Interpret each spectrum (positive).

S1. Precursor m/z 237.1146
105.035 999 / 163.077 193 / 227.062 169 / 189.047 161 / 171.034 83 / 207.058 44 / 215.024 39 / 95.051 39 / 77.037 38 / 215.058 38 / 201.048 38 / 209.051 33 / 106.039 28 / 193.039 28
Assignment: C13H17O4+; most likely C13H16O4 as [M+H]+. No structure assigned. A better scan would help confirm this. Retention 4.8 min.

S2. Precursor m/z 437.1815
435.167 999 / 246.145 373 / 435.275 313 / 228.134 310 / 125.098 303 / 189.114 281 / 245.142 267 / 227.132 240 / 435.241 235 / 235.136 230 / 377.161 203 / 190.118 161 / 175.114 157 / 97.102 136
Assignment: Ion formula probably C20H30NaO9+. A better scan would help confirm this. Retention 4.8 min.

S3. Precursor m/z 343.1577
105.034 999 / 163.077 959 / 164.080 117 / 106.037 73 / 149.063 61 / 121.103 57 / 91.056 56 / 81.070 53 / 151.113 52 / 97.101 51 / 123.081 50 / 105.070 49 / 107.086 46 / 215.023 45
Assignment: Main product ions: 163.077 C10H11O2+, 151.113 C10H15O+, 121.103 C9H13+, 105.034 C7H5O+, 91.056 C7H7+, 81.070 C6H9+. Tentatively Di(propylene glycol) dibenzoate, CC(COCC(C)OC(=O)c1ccccc1)OC(=O)c1ccccc1 (C20H22O5, [M+H]+). Class: Benzene and substituted derivatives. Retention 4.8 min.
Ranked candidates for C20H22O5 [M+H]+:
- Di(propylene glycol) dibenzoate, CC(COCC(C)OC(=O)c1ccccc1)OC(=O)c1ccccc1 0.56
- 2-(2-benzoyloxypropoxy)propyl benzoate, CC(COC(=O)c1ccccc1)OCC(C)OC(=O)c1ccccc1 0.11
- 3-(3-benzoyloxypropoxy)propyl benzoate, O=C(OCCCOCCCOC(=O)c1ccccc1)c1ccccc1 0.10
- 2-(1-benzoyloxypropan-2-yloxy)propyl benzoate, CC(COC(=O)c1ccccc1)OC(C)COC(=O)c1ccccc1 0.09
- something else 0.14

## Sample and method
Organism: Homo sapiens
Acquired on: maXis
Preparation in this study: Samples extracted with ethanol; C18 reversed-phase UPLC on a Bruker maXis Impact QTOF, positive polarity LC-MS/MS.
Method: C18 RP-UPLC maXis Impact positive mode
Material: feces
Clinical group: healthy late preterm infant
Keywords: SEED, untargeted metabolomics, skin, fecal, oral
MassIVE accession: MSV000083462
